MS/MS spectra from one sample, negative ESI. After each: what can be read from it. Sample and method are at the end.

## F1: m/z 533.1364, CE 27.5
55.0186 (3), 57.0346 (13, C3H5O-), 59.0139 (12, C2H3O2-), 71.0139 (5, C3H3O2-), 85.0296 (100, C4H5O2-), 129.0196 (4), 133.0145 (3), 147.0301 (7, C5H7O5-), 155.9529 (4), 191.0201 (88, C6H7O7-), 191.8512 (3)
Call: Best ion formula, uncertain: C18H29O18-.

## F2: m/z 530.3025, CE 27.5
59.0139 (4), 78.9591 (17), 152.9960 (2), 168.0428 (3), 224.0696 (7), 255.2332 (100, C16H31O2-), 256.2369 (5), 280.2373 (3), 480.3098 (62), 481.3133 (5), 530.3051 (7, C24H50ClNO7P- (precursor))
Call: Likely the lipid LPC 16:0 (C24H50NO7P, [M+Cl]-).

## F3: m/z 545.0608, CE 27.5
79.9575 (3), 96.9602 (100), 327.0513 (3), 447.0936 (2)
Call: Reads as inorganic or metal-containing ion.

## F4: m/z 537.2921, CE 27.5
59.0139 (18, C2H3O2-), 61.9882 (4), 71.0139 (15, C3H3O2-), 75.0088 (15, C2H3O3-), 85.0295 (20, C4H5O2-), 87.0086 (5, C3H3O3-), 89.0247 (7, C3H5O3-), 93.0344 (4, C6H5O-), 95.0139 (4, C5H3O2-), 99.0090 (8, C4H3O3-), 113.0246 (17, C5H5O3-), 125.0246 (9, C6H5O3-), 137.0248 (9, C7H5O3-), 149.9959 (4), 160.0534 (7, C10H8O2-•), 161.0609 (4, C10H9O2-), 168.0066 (8, C7H4O5-•), 175.0764 (5, C11H11O2-), 249.0611 (10, C9H13O8-), 267.0668 (8, C16H11O4-), 269.0813 (5), 281.0823 (11, C17H13O4-), 287.2229 (62, C16H31O4-), 477.1921 (28), 489.1926 (43), 490.1964 (4), 507.2005 (4), 537.2908 (100, C25H45O12- (precursor))
Call: Best ion formula, uncertain: C25H45O12-.

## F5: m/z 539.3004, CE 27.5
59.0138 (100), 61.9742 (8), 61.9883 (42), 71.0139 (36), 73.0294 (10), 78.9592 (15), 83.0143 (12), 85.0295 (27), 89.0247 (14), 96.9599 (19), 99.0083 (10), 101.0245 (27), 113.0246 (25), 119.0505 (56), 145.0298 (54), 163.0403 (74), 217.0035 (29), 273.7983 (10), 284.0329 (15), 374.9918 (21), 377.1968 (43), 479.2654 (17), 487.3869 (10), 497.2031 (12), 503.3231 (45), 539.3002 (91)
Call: Losses from the precursor: HCl to 503.3231. Fragments with one fitting formula: 113.0246 C5H5O3-, 101.0245 C4H5O3-, 89.0247 C3H5O3-, 85.0295 C4H5O2-, 83.0143 C4H3O2-, 73.0294 C3H5O2-, 71.0139 C3H3O2-, 59.0138 C2H3O2-. Formula: undetermined. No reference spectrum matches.

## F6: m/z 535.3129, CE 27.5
55.0187 (1), 57.0346 (3, C3H5O-), 59.0139 (15, C2H3O2-), 68.9958 (12), 71.0139 (7, C3H3O2-), 73.0296 (5, C3H5O2-), 83.0139 (1, C4H3O2-), 85.0297 (6, C4H5O2-), 87.0089 (2, C3H3O3-), 89.0246 (3, C3H5O3-), 101.0245 (4, C4H5O3-), 112.9858 (12), 113.0248 (2, C5H5O3-), 119.0350 (1, C4H7O4-), 121.0294 (2, C7H5O2-), 125.0975 (2, C8H13O-), 135.0455 (1), 149.0245 (2, C8H5O3-), 163.0403 (1), 171.1029 (4, C9H15O3-), 191.0203 (2, C6H7O7-), 197.1553 (1), 355.2497 (7, C20H35O5-), 373.2597 (26, C20H37O6-), 374.2627 (2), 375.2746 (1), 421.2025 (1), 535.3128 (100, C26H47O11- (precursor))
Call: C26H47O11-; most likely C26H48O11 as [M-H]-. No structure assigned.

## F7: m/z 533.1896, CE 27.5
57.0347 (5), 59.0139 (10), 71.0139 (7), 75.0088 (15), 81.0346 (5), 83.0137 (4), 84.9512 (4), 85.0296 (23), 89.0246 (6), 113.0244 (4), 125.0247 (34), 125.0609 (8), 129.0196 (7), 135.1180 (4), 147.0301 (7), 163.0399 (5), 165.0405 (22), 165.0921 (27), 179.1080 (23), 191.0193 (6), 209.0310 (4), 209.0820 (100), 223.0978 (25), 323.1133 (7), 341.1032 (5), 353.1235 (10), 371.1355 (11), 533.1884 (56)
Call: Fragments with one fitting formula: 147.0301 C5H7O5-, 129.0196 C5H5O4-, 125.0609 C7H9O2-, 125.0247 C6H5O3-, 89.0246 C3H5O3-, 85.0296 C4H5O2-, 81.0346 C5H5O-, 75.0088 C2H3O3-, 71.0139 C3H3O2-, 59.0139 C2H3O2-. Tentative formulas, best first: C24H29N4O10- (score 0.28, explains 97%). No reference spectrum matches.

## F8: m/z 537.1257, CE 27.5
59.0139 (14, C2H3O2-), 71.0139 (11, C3H3O2-), 85.0296 (10, C4H5O2-), 89.0246 (14, C3H5O3-), 108.0219 (7, C6H4O2-•), 109.0297 (10, C6H5O2-), 125.0245 (7, C6H5O3-), 137.0244 (4, C7H5O3-), 153.0196 (20, C7H5O4-), 163.0403 (4, C9H7O3-), 178.9988 (5), 233.0672 (5, C9H13O7-), 243.0662 (7, C14H11O4-), 245.0092 (19), 273.0046 (6), 285.0047 (4), 300.9994 (18), 316.0227 (36, C15H8O8-•), 317.0291 (7), 331.0459 (6, C16H11O8-), 344.0179 (12), 345.0250 (7, C16H9O9-), 359.0411 (53, C17H11O9-), 360.0471 (8), 374.0645 (6, C18H14O9-•), 429.1035 (9, C18H21O12-), 522.1031 (5), 537.1254 (100, C24H25O14- (precursor))
Call: [M-H]- of C24H26O14; a weak lead is COc1cc(-c2oc3cc(O)c(OC)c(O)c3c(=O)c2OC2OC(CO)C(O)C(O)C2O)cc(OC)c1O or something close to it.
Possible structures for C24H26O14 [M-H]- (probability): 0.07 COc1cc(-c2oc3cc(O)c(OC)c(O)c3c(=O)c2OC2OC(CO)C(O)C(O)C2O)cc(OC)c1O; 0.05 COc1cc(-c2oc3c(OC)c(O)c(OC)c(O)c3c(=O)c2OC2OC(CO)C(O)C(O)C2O)ccc1O; 0.88 none of these

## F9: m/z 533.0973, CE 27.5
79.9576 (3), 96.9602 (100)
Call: Reads as inorganic or metal-containing ion.

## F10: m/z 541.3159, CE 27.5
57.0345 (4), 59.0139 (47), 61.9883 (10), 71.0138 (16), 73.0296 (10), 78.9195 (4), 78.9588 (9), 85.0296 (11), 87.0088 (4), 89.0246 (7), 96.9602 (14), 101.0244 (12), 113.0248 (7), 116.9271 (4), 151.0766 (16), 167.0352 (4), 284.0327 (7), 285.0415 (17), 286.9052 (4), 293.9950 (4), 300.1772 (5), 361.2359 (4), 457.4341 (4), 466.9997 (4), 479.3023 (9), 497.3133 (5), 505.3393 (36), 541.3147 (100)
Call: Losses from the precursor: HCl to 505.3393. Fragments with one fitting formula: 151.0766 C9H11O2-, 113.0248 C5H5O3-, 101.0244 C4H5O3-, 89.0246 C3H5O3-, 87.0088 C3H3O3-, 85.0296 C4H5O2-, 73.0296 C3H5O2-, 71.0138 C3H3O2-, 59.0139 C2H3O2-, 57.0345 C3H5O-. Formula: undetermined. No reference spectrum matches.

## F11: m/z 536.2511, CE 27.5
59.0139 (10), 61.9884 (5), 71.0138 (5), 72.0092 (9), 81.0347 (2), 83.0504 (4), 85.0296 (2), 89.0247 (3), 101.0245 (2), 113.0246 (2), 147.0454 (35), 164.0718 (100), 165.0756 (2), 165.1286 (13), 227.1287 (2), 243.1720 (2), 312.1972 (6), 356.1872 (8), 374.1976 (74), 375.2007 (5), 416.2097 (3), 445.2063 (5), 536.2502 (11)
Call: Losses from the precursor: C6H10O5 to 374.1976. Tentative formulas, best first: C27H38NO10- (score 0.89, explains 90%). Under C27H38NO10-: peaks explained: 374.1976 C21H28NO5-, 356.1872 C21H26NO4-, 312.1972 C20H26NO2-, 165.1286 C11H17O-, 164.0718 C9H10NO2-, 147.0454 C9H7O2-, 83.0504 C5H7O-, 72.0092 C2H2NO2-, 71.0138 C3H3O2-, 59.0139 C2H3O2-. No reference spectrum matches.

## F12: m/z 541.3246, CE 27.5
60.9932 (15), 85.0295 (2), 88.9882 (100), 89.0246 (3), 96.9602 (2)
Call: Tentative formulas, best first: C26H53O7S2- (score 0.42, explains 94%). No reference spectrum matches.

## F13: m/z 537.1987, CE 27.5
59.0139 (6, C2H3O2-), 71.0139 (5, C3H3O2-), 85.0295 (12, C4H5O2-), 96.9602 (4), 109.0297 (27, C6H5O2-), 136.0167 (14, C7H4O3-•), 151.0402 (13, C8H7O3-), 175.0402 (6, C10H7O3-), 176.0481 (6), 189.0559 (6, C11H9O3-), 190.0637 (5), 191.0201 (5, C6H7O7-), 191.0716 (8, C11H11O3-), 251.0708 (4), 267.0666 (42, C16H11O4-), 279.0665 (10, C17H11O4-), 282.0901 (43, C17H14O4-•), 294.0903 (7), 297.1133 (100, C18H17O4-), 298.1173 (7), 312.1008 (16, C18H16O5-•), 327.1240 (72, C19H19O5-), 328.1277 (4), 345.1345 (51, C19H21O6-), 346.1349 (4), 357.1349 (11, C20H21O6-), 375.1451 (54, C20H23O7-), 537.2064 (5)
Call: [M-H]- of C26H34O12; a weak lead is COc1cc(C2OCC(C(O)c3ccc(OC4OC(CO)C(O)C(O)C4O)c(OC)c3)C2CO)ccc1O or something close to it.
Possible structures for C26H34O12 [M-H]- (probability): 0.30 COc1cc(C(O)C2COC(c3ccc(OC4OC(CO)C(O)C(O)C4O)c(OC)c3)C2CO)ccc1O; 0.15 COc1cc(C2OCC(C(O)c3ccc(OC4OC(CO)C(O)C(O)C4O)c(OC)c3)C2CO)ccc1O; 0.03 olivil 4-O-glucopyranoside, COc1cc(CC2(O)COC(c3ccc(OC4OC(CO)C(O)C(O)C4O)c(OC)c3)C2CO)ccc1O; 0.52 none of these

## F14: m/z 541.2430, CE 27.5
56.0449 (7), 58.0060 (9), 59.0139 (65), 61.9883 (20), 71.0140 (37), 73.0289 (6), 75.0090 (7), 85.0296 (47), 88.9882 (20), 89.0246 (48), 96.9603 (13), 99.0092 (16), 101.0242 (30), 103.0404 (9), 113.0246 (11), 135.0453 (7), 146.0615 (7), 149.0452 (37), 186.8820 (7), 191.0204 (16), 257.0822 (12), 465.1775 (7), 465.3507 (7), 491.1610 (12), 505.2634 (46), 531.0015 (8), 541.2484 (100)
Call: Fragments with one fitting formula: 113.0246 C5H5O3-, 103.0404 C4H7O3-, 101.0242 C4H5O3-, 99.0092 C4H3O3-, 89.0246 C3H5O3-, 85.0296 C4H5O2-, 75.0090 C2H3O3-, 71.0140 C3H3O2-, 59.0139 C2H3O2-. Formula: undetermined. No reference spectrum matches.

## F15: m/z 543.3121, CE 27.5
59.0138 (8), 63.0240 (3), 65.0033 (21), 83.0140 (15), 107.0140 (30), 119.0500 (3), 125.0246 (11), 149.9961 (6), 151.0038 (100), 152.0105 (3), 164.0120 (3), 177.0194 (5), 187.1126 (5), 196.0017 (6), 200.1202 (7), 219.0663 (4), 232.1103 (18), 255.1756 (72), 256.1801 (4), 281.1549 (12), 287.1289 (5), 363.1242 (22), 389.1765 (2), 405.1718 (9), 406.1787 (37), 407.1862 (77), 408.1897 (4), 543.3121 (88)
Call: Tentative formulas, best first: C35H43O5- (score 0.85, explains 89%). If right, neutral C35H44O5, [M-H]-. Under C35H43O5-: main product ions: 407.1862 C25H27O5-, 405.1718 C25H25O5-, 363.1242 C22H19O5-, 287.1289 C17H19O4-, 281.1549 C19H21O2-, 255.1756 C18H23O-, 187.1126 C13H15O-, 177.0194 C9H5O4-, 125.0246 C6H5O3-, 83.0140 C4H3O2-, 65.0033 C4HO-, 59.0138 C2H3O2-. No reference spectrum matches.

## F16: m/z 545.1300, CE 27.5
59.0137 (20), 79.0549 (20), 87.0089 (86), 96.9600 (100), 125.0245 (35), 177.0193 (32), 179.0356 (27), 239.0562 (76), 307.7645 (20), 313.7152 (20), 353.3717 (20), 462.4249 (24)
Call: Fragments with one fitting formula: 125.0245 C6H5O3-, 87.0089 C3H3O3-, 59.0137 C2H3O2-. Tentative formulas, best first: C18H29N2O15S- (score 0.11, explains 68%). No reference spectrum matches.

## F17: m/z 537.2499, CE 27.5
93.0346 (3), 109.0298 (7, C6H5O2-), 109.0662 (3), 117.0347 (4, C8H5O-), 119.0504 (100, C8H7O-), 120.0539 (3), 121.0299 (9, C7H5O2-), 125.0245 (3), 133.0297 (5, C8H5O2-), 145.0298 (33, C9H5O2-), 151.0037 (4), 161.0245 (3), 189.0918 (3), 191.0349 (3), 231.1035 (6, C14H15O3-), 255.1025 (3), 259.0977 (5, C15H15O4-), 267.0666 (3), 273.1134 (8, C16H17O4-), 275.1306 (6), 301.1087 (4, C17H17O5-), 377.1392 (7, C23H21O5-), 391.1916 (4), 393.1715 (6, C24H25O5-), 407.1854 (3), 421.1667 (28, C25H25O6-), 422.1688 (4), 537.2492 (36, C31H37O8- (precursor))
Call: Best ion formula, uncertain: C31H37O8-.

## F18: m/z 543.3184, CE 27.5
57.0346 (5, C3H5O-), 59.0139 (10, C2H3O2-), 61.9885 (5), 71.0139 (4, C3H3O2-), 73.0294 (5, C3H5O2-), 82.9542 (18), 85.0296 (6, C4H5O2-), 96.9601 (4), 97.0660 (9, C6H9O-), 99.0818 (3), 109.0661 (7, C7H9O-), 111.0453 (4), 113.0247 (3), 123.0820 (6, C8H11O-), 125.0975 (11, C8H13O-), 127.0767 (19, C7H11O2-), 136.0532 (17, C8H8O2-•), 140.0481 (4), 141.0562 (7, C7H9O3-), 149.0455 (4), 151.0767 (90, C9H11O2-), 169.0873 (11, C9H13O3-), 205.1236 (5, C13H17O2-), 249.1136 (7, C14H17O4-), 455.3386 (18, C26H47O6-), 481.3177 (47, C27H45O7-), 499.3282 (100, C27H47O8-), 500.3329 (9)
Call: Best ion formula, uncertain: C28H47O10-.

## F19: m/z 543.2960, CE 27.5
59.0139 (100, C2H3O2-), 119.0505 (9, C8H7O-)
Call: Best ion formula, uncertain: C31H43O8-.

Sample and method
Organism listed for the study: Rhynchosia volubilis
Acquired on: Q Exactive
Title: Reference metabolome of Rhynchosia volubilis, several tissues, redundant spectra removed
